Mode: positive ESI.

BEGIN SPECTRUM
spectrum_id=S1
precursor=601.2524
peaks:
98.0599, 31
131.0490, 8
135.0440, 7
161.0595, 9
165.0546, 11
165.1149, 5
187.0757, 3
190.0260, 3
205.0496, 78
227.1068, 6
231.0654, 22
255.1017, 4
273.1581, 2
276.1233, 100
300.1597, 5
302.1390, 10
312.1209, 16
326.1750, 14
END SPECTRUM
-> Tentatively COc1cc2c(cc1C=CC(=O)N1CCCCC1)OCO2 (C16H19NO4, [2M+Na]+). This ion alone may not settle the call. (p = 0.64). Observed at 10.6 min.

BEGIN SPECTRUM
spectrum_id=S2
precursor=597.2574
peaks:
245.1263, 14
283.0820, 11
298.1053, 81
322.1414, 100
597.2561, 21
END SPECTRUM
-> Candidate ion formulas, none certain: C33H38N2NaO7+ (score 0.24, explains 100%). Observed at 10.6 min.

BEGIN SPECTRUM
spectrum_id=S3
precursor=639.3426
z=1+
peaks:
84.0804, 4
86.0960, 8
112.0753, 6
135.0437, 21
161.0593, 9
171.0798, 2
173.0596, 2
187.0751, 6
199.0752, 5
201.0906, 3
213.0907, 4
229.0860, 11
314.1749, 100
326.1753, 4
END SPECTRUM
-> Small ions: 112.0753 C6H10NO+, 86.0960 C5H12N+. Candidate ion formulas, none certain: C39H47N2O6+ (score 0.10, explains 100%). Observed at 10.6 min.

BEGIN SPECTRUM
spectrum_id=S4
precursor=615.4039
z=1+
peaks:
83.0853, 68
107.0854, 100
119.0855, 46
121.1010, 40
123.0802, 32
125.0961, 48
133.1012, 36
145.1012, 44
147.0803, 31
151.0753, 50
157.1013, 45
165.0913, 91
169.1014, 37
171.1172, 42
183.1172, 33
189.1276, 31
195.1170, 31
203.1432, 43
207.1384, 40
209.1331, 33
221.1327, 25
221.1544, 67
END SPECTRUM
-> Tentative composition C40H55O5+. (p = 0.67). Observed at 10.6 min.

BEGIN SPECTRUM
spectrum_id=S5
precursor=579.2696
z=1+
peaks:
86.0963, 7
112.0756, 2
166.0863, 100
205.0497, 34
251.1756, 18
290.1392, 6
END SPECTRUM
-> Ion C32H39N2O8+, likely [2M+H]+ of C16H19NO4; structure open. This ion alone may not settle the call. (p = 0.75). Observed at 10.7 min.

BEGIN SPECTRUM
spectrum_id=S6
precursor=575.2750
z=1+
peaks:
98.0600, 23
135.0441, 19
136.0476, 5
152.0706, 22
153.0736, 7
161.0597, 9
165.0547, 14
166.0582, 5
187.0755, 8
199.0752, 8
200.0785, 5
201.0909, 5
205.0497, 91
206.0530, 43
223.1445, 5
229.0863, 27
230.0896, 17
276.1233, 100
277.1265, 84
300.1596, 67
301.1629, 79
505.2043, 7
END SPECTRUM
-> Small ions: 152.0706 C8H10NO2+, 98.0600 C5H8NO+. Observed at 10.7 min.

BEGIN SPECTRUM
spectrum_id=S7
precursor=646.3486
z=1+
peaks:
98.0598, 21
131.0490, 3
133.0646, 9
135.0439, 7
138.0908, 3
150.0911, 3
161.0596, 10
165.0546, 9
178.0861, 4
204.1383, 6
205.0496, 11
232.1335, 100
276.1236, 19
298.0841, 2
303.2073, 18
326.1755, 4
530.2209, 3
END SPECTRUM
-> Small ions: 98.0598 C5H8NO+. Candidate ion formulas, none certain: C37H48N3O7+ (score 0.09, explains 97%). Observed at 10.7 min.

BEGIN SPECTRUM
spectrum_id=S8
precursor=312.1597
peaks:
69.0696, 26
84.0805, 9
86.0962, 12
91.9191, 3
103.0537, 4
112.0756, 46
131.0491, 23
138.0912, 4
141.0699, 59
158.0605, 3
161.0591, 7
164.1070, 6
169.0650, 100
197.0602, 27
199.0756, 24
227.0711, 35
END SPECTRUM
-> [M+H]+ of C19H21NO3, probably Piperettine, O=C(C=CC=CC=Cc1ccc2c(c1)OCO2)N1CCCCC1. Likely class: Benzodioxoles. (p = 0.71). Observed at 10.7 min.
Structure candidates for C19H21NO3 [M+H]+, most likely first: Piperettine, O=C(C=CC=CC=Cc1ccc2c(c1)OCO2)N1CCCCC1: 0.71; none of these: 0.29

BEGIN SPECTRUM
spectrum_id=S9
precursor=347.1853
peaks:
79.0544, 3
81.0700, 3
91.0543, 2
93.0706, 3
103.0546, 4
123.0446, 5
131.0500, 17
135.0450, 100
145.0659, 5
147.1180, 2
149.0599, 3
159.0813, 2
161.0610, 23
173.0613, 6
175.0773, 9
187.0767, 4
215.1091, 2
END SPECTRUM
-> Ion C20H27O5+, likely [M+H]+ of C20H26O5; structure open. Likely class: Benzodioxoles. (p = 0.82). Observed at 10.7 min.

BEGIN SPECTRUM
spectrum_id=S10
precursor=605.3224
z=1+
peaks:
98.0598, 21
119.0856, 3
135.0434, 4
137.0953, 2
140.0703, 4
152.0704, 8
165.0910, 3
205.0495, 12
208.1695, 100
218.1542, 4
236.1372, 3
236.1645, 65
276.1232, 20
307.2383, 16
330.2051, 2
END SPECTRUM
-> Small ions: 152.0704 C8H10NO2+, 98.0598 C5H8NO+. Candidate ion formulas, none certain: C35H45N2O7+ (score 0.25, explains 88%). Observed at 10.8 min.

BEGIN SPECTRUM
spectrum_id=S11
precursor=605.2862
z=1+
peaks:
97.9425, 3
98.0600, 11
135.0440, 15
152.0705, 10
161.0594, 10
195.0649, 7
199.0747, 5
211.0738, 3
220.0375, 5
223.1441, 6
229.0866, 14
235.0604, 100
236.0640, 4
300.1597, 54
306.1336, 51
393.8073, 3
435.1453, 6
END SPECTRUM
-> Small ions: 152.0705 C8H10NO2+, 98.0600 C5H8NO+. Candidate ion formulas, none certain: C34H41N2O8+ (score 0.21, explains 88%). Observed at 10.9 min.

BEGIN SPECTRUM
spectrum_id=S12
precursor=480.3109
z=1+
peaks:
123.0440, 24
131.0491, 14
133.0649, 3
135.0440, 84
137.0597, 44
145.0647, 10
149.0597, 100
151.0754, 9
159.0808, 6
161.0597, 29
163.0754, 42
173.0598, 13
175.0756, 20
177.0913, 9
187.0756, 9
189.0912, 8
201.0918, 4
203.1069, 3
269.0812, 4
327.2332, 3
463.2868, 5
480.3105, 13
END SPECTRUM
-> Tentative composition C30H42NO4+. (p = 0.55). Observed at 10.9 min.

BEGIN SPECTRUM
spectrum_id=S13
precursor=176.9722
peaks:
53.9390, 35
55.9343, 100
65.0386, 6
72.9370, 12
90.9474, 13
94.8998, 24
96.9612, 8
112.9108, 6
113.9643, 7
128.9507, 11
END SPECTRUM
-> Likely inorganic or metal-containing ion. (p = 0.80). Observed at 10.9 min.

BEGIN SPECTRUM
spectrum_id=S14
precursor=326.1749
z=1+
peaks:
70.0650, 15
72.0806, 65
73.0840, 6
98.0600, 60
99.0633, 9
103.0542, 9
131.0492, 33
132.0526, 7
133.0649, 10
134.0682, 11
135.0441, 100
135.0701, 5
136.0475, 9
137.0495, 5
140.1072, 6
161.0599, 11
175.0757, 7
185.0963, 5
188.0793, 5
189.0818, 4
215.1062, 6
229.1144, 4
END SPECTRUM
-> Ion C20H24NO3+, likely [M+H]+ of C20H23NO3; structure open. Likely class: Benzodioxoles. (p = 0.80). Observed at 10.9 min.
Structure candidates for C20H23NO3 [M+H]+, most likely first: O=C(C=CC=CCCC=Cc1ccc2c(c1)OCO2)N1CCCC1: 0.38; none of these: 0.62

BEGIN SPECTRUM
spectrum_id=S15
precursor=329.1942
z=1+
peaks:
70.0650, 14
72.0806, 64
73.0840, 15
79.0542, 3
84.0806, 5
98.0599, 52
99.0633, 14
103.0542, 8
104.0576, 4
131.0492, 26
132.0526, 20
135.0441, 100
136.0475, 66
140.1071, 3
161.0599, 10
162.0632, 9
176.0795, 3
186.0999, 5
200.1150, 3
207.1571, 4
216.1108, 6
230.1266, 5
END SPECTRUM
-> The ion is C20H26NO3+. The selected precursor is its M+1 isotope peak. (p = 0.96). Observed at 11.0 min.

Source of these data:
Organism or sample type: Piper
Acquired on: Orbitrap ID-X
Preparation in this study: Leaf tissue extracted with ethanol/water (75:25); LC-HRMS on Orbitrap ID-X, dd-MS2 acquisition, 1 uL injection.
Extract: ethanol/water 75:25
Method: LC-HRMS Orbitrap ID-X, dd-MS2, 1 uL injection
Material: leaf
Study: Piper Plants LC-HRMS Screening
